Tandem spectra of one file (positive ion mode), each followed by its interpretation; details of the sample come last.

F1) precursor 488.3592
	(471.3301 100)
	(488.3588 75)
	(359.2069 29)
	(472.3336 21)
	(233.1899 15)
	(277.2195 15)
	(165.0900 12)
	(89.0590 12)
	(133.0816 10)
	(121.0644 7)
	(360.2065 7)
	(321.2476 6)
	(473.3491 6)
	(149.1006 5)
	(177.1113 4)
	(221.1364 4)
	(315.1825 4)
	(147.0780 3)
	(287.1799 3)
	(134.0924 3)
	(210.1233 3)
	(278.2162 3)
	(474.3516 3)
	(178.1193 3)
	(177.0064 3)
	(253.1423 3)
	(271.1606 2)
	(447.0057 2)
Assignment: [M+NH4]+ of C26H46O7, probably CC(C)(C)CC(C)(C)c1ccc(OCCOCCOCCOCCOCCOCCO)cc1. Class: Benzene and substituted derivatives. Observed at 7.3 min.
Assigned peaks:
359.2069: C18H31O7+
471.3301: C26H47O7+ loss of NH3
488.3588: C26H50NO7+ (precursor)
Ranked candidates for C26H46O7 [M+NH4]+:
CC(C)(C)CC(C)(C)c1ccc(OCCOCCOCCOCCOCCOCCO)cc1 (0.75)
something else (0.25)

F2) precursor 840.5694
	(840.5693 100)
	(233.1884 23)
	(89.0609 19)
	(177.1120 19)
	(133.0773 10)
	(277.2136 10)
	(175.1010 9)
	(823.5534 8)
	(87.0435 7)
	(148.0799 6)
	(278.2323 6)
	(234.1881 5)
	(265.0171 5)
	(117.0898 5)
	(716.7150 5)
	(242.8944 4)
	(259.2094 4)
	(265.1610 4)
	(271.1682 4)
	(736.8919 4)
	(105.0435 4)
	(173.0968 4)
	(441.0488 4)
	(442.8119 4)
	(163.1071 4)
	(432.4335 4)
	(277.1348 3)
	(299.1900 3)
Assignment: Tentative composition C42H82NO15+. A better scan would help confirm this. Observed at 7.3 min.

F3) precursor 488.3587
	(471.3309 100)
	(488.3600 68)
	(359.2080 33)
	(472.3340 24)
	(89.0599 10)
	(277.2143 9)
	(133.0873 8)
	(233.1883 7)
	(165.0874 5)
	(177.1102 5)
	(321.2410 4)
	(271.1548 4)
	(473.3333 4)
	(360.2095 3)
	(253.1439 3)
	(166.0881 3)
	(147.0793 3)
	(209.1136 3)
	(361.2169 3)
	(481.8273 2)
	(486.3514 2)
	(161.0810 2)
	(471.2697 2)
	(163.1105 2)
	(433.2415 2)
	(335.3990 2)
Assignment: [M+NH4]+ of C26H46O7, probably CC(C)(C)CC(C)(C)c1ccc(OCCOCCOCCOCCOCCOCCO)cc1. Class: Benzene and substituted derivatives. Observed at 7.3 min.
Assigned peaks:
359.2080: C18H31O7+
471.3309: C26H47O7+ loss of NH3
488.3600: C26H50NO7+ (precursor)
Ranked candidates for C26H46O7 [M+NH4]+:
CC(C)(C)CC(C)(C)c1ccc(OCCOCCOCCOCCOCCOCCO)cc1 (0.75)
something else (0.25)

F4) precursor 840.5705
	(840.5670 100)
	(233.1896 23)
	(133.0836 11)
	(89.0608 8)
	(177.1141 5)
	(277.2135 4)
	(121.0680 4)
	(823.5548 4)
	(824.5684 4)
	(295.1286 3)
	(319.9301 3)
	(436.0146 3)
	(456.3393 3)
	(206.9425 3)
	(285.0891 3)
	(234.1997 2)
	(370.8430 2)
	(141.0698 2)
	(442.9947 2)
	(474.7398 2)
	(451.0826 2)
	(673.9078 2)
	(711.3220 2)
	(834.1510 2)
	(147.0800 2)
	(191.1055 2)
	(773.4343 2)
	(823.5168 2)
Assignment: The ion is C42H82NO15+. A better scan would help confirm this. Observed at 7.4 min.
Assigned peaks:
89.0608: C4H9O2+
141.0698: C11H9+
147.0800: C10H11O+
191.1055: C12H15O2+
277.2135: C18H29O2+
285.0891: C20H13O2+
840.5670: C42H82NO15+ (precursor)

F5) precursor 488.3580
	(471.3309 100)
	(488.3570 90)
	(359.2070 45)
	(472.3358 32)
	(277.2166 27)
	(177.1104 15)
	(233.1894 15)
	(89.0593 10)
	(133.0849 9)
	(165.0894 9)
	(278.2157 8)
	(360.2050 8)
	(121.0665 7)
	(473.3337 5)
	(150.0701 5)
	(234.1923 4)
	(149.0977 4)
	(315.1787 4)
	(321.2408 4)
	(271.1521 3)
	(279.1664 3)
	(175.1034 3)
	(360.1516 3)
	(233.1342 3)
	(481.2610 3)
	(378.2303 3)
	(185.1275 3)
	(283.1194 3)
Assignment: [M+NH4]+ of C26H46O7, probably CC(C)(C)CC(C)(C)c1ccc(OCCOCCOCCOCCOCCOCCO)cc1. Observed at 7.4 min.
Assigned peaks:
359.2070: C18H31O7+
471.3309: C26H47O7+ loss of NH3
Ranked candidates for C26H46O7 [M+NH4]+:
CC(C)(C)CC(C)(C)c1ccc(OCCOCCOCCOCCOCCOCCO)cc1 (0.75)
something else (0.25)

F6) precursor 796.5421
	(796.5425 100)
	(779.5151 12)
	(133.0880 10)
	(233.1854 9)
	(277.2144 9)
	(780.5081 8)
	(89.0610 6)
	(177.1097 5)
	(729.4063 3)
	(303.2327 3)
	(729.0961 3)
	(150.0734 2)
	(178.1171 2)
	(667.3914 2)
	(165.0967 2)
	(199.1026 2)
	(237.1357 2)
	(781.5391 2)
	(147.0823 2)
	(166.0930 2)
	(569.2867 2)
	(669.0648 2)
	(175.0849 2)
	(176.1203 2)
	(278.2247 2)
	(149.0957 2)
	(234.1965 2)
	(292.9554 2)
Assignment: Tentative composition C40H78NO14+. Observed at 7.4 min.

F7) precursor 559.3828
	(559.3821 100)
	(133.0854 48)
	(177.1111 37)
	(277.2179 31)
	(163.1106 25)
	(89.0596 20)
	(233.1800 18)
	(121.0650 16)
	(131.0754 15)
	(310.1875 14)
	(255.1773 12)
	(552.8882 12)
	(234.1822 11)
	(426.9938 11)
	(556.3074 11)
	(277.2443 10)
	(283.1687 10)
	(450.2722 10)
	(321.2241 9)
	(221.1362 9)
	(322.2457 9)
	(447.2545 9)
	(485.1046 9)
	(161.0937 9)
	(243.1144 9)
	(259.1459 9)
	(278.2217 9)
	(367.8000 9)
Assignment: Tentative composition C30H55O9+. This ion alone may not settle the call. Observed at 7.4 min.

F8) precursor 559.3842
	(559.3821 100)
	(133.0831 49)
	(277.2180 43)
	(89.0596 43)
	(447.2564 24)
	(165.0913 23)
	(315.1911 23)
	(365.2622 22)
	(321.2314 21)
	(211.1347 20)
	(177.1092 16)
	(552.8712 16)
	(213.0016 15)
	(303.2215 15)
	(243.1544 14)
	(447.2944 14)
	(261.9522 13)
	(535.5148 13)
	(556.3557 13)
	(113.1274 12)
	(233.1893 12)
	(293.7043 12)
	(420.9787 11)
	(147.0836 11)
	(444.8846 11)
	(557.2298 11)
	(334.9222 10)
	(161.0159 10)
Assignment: The ion is C30H55O9+. This ion alone may not settle the call. Observed at 7.4 min.

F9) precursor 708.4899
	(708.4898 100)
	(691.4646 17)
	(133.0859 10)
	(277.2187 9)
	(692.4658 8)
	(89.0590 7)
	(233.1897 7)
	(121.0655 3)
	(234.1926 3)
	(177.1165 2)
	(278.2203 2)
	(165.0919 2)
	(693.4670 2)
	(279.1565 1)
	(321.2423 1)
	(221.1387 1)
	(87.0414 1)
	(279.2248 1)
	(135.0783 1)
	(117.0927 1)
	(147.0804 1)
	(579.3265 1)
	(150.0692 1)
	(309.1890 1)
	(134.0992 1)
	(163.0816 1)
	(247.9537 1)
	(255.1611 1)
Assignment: Tentatively Octoxynol-11, CC(C)(C)CC(C)(C)c1ccc(OCCOCCOCCOCCOCCOCCOCCOCCOCCOCCOCCO)cc1 (C36H66O12, [M+NH4]+). Observed at 7.4 min.
Assigned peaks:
89.0590: C4H9O2+
147.0804: C10H11O+
221.1387: C10H21O5+
279.1565: C16H23O4+
309.1890: C14H29O7+
321.2423: C20H33O3+
691.4646: C36H67O12+ loss of NH3
708.4898: C36H70NO12+ (precursor)
Ranked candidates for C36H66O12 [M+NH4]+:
Octoxynol-11, CC(C)(C)CC(C)(C)c1ccc(OCCOCCOCCOCCOCCOCCOCCOCCOCCOCCOCCO)cc1 (0.50)
CCCCCCCCc1ccc(OCCOCCOCCOCCOCCOCCOCCOCCOCCOCCOCCO)cc1 (0.11)
something else (0.39)

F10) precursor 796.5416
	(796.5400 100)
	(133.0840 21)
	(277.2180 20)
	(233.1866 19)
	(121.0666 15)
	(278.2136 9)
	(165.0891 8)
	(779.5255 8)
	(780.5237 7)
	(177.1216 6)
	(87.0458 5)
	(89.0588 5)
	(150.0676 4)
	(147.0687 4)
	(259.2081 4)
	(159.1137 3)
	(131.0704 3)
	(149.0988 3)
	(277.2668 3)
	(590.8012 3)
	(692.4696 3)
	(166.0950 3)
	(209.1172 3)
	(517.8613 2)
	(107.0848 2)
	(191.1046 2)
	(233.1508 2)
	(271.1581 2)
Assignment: Tentative composition C40H78NO14+. A better scan would help confirm this. Observed at 7.4 min.

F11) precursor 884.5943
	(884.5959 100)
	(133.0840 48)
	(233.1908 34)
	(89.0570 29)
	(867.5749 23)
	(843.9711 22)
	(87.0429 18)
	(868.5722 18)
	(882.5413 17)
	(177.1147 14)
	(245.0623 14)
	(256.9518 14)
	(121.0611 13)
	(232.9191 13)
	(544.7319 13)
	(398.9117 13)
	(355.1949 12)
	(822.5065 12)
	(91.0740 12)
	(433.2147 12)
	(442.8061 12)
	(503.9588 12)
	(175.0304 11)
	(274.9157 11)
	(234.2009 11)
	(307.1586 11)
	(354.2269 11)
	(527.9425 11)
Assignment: Fragments with one fitting formula: 91.0740 C4H11O2+, 87.0429 C4H7O2+. No confident formula. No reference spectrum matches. Observed at 7.4 min.

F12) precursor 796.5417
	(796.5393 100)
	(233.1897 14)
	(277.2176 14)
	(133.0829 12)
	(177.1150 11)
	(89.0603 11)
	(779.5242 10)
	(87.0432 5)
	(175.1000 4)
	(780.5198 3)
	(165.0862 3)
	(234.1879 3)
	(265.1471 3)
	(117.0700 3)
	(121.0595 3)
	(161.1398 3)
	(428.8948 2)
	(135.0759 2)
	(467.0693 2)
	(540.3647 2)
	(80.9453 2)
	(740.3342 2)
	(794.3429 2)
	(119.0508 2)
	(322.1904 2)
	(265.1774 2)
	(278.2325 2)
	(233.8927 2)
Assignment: The ion is C40H78NO14+. A better scan would help confirm this. Observed at 7.4 min.
Assigned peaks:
87.0432: C4H7O2+
89.0603: C4H9O2+
117.0700: C9H9+
265.1774: C16H25O3+
277.2176: C18H29O2+
278.2325: C14H32NO4+
796.5393: C40H78NO14+ (precursor)

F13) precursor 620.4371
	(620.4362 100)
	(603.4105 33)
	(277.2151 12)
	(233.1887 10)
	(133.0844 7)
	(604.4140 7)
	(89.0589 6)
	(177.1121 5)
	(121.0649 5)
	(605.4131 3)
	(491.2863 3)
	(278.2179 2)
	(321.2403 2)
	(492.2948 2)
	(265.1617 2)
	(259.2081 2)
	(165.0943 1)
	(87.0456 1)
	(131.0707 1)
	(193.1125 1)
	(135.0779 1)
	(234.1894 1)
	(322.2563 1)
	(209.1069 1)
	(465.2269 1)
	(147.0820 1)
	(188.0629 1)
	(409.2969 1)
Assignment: Tentatively Igepal CA, CC(C)(C)CC(C)(C)c1ccc(OCCOCCOCCOCCOCCOCCOCCOCCOCCO)cc1 (C32H58O10, [M+NH4]+). Observed at 7.4 min.
Assigned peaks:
89.0589: C4H9O2+
131.0707: C6H11O3+
265.1617: C12H25O6+
277.2151: C18H29O2+
321.2403: C20H33O3+
491.2863: C24H43O10+
603.4105: C32H59O10+ loss of NH3
620.4362: C32H62NO10+ (precursor)
Ranked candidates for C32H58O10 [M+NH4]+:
Igepal CA, CC(C)(C)CC(C)(C)c1ccc(OCCOCCOCCOCCOCCOCCOCCOCCOCCO)cc1 (0.58)
CCCCCCCCc1ccc(OCCOCCOCCOCCOCCOCCOCCOCCOCCO)cc1 (0.13)
something else (0.29)

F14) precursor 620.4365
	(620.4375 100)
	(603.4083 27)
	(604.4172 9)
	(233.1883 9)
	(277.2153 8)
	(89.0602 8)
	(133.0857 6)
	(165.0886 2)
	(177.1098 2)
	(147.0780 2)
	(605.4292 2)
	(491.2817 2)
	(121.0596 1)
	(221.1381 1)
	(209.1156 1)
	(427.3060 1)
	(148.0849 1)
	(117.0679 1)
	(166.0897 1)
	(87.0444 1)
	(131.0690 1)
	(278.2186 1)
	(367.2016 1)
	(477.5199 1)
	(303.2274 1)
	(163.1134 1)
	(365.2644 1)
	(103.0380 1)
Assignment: Tentatively Igepal CA, CC(C)(C)CC(C)(C)c1ccc(OCCOCCOCCOCCOCCOCCOCCOCCOCCO)cc1 (C32H58O10, [M+NH4]+). Class: Benzene and substituted derivatives. Observed at 7.5 min.
Assigned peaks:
89.0602: C4H9O2+
209.1156: C12H17O3+
221.1381: C10H21O5+
277.2153: C18H29O2+
427.3060: C24H43O6+
491.2817: C24H43O10+
603.4083: C32H59O10+ loss of NH3
620.4375: C32H62NO10+ (precursor)
Ranked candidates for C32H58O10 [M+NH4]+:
Igepal CA, CC(C)(C)CC(C)(C)c1ccc(OCCOCCOCCOCCOCCOCCOCCOCCOCCO)cc1 (0.57)
CCCCCCCCc1ccc(OCCOCCOCCOCCOCCOCCOCCOCCOCCO)cc1 (0.13)
something else (0.30)

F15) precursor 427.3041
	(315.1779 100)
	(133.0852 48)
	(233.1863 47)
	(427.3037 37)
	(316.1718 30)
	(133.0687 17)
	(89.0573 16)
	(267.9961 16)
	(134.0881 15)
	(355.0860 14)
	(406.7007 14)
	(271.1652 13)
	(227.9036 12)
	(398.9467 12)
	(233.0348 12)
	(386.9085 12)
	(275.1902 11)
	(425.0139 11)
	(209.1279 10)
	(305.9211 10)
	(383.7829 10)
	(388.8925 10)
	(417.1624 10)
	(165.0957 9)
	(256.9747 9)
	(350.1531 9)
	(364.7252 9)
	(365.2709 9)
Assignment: The ion is C24H43O6+. This ion alone may not settle the call. Some main peaks are unassigned, so the spectrum may be mixed. Observed at 7.5 min.

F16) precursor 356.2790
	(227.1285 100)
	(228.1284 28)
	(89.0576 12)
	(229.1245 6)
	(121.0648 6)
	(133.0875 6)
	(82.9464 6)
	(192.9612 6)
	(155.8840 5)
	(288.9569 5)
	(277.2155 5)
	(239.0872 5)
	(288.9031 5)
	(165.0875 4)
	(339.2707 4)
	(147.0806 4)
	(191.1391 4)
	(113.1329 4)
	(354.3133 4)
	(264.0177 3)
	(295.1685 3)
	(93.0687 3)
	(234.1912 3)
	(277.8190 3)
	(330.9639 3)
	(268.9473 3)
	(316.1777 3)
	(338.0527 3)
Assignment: Tentative composition C20H38NO4+. A better scan would help confirm this. Observed at 7.5 min.
Assigned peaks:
227.1285: C12H19O4+
277.2155: C18H29O2+ loss of C2H9NO2

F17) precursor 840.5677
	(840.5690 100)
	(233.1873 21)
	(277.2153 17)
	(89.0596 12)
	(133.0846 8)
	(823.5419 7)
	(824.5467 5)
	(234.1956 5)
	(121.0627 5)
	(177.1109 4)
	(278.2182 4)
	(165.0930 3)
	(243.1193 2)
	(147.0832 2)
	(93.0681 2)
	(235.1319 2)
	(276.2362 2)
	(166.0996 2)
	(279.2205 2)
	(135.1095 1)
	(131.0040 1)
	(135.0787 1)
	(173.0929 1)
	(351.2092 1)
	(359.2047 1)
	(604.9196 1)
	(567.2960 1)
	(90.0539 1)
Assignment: Ion C42H82NO15+, likely [M+NH4]+ of C42H78O15; structure open. A better scan would help confirm this. Observed at 7.5 min.
Assigned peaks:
89.0596: C4H9O2+
93.0681: C7H9+
135.0787: C9H11O+
235.1319: C14H19O3+
277.2153: C18H29O2+
351.2092: C27H27+
359.2047: C18H31O7+
567.2960: C26H47O13+
823.5419: C42H79O15+ loss of NH3
840.5690: C42H82NO15+ (precursor)
Ranked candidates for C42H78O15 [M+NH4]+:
Triton X-100.14, CC(C)(C)CC(C)(C)c1ccc(OCCOCCOCCOCCOCCOCCOCCOCCOCCOCCOCCOCCOCCOCCO)cc1 (0.30)
CCCCCCCCc1ccc(OCCOCCOCCOCCOCCOCCOCCOCCOCCOCCOCCOCCOCCOCCO)cc1 (0.09)
something else (0.61)

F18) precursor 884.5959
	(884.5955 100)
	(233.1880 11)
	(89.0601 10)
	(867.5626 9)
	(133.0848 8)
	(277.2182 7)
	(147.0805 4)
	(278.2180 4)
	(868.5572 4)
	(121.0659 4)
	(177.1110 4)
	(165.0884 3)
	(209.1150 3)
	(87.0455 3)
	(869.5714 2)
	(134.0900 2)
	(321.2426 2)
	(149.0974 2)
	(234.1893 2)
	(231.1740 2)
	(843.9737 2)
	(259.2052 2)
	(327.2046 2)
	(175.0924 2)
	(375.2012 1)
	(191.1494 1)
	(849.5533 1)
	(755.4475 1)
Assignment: Losses from the precursor: NH3 to 867.5626, H2O + NH3 to 849.5533. Fragments with one fitting formula: 89.0601 C4H9O2+. Possible markers: 89.0601 (polyethylene glycol unit). No confident formula. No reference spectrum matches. Observed at 7.5 min.

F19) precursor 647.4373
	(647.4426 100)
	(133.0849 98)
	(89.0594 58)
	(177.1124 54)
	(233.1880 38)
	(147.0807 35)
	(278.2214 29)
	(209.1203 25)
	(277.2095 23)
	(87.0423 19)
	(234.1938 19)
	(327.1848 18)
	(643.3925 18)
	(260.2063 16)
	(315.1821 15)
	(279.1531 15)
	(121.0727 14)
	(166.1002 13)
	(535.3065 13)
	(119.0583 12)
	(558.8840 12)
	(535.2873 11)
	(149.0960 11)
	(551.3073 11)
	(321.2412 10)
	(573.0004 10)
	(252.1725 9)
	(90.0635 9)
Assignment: Fragments with one fitting formula: 89.0594 C4H9O2+, 87.0423 C4H7O2+. Possible markers: 89.0594 (polyethylene glycol unit). No confident formula. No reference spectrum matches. Observed at 7.5 min.

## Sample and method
Acquired on: maXis 4G
Run type: blank
Project: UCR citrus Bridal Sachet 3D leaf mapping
